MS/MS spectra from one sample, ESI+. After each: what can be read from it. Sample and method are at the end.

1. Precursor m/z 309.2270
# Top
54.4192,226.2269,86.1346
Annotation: Ion formula probably C15H33O6+. A better scan would help confirm this. Some main peaks are unassigned, so the spectrum may be mixed. Retention time: 1073 s. CE 50.

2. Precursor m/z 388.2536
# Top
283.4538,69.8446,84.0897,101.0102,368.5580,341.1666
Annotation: Ion formula probably C16H38NO9+. A better scan would help confirm this. Some main peaks are unassigned, so the spectrum may be mixed. The spectrum may be mixed. Retention time: 1073 s. CE 50.

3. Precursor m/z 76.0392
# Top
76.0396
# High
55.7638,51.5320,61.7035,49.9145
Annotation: Ion formula probably C2H6NO2+. A better scan would help confirm this. Some main peaks are unassigned, so the spectrum may be mixed. Retention time: 1074 s. CE 50.

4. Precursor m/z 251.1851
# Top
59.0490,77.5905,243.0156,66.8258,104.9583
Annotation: Composition C12H27O5+; not identified further. A better scan would help confirm this. Some main peaks are unassigned, so the spectrum may be mixed. Retention time: 1074 s. CE 50.

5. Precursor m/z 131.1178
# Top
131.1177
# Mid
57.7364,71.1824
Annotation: Composition C6H15N2O+; not identified further. A better scan would help confirm this. Retention time: 1074 s. CE 50.

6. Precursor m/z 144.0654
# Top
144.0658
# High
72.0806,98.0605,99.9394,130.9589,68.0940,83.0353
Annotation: Likely formula C6H9NO3 ([M+H]+, ion C6H10NO3+). The spectrum may be mixed. Retention time: 1074 s. CE 50.

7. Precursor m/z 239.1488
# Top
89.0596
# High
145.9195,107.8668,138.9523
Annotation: Composition C10H23O6+; not identified further. A better scan would help confirm this. Retention time: 1075 s. CE 50.
Ranked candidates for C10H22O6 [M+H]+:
pentaethylene glycol, OCCOCCOCCOCCOCCO 42%
none of these 58%
Assigned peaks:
m/z 89.0596 C4H9O2+ (C6H14O4 lost)

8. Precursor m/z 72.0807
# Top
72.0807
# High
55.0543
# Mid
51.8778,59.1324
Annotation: Composition C4H10N+; not identified further. A better scan would help confirm this. Retention time: 1075 s. CE 50.
Assigned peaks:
m/z 72.0807 C4H10N+ (precursor)
m/z 55.0543 C4H7+ (NH3 lost)

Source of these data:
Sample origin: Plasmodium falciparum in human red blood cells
Mass spectrometer: Thermo Orbitrap Exploris 240
Run details: strain: PfD7-GFP; health: infected; time: 12 h; material: red blood cells; dose: 41 µM; chromatography: HILIC; Atlantis Premier BEH Z-HILIC (100 x 2.1mm, 1.7um)
Project: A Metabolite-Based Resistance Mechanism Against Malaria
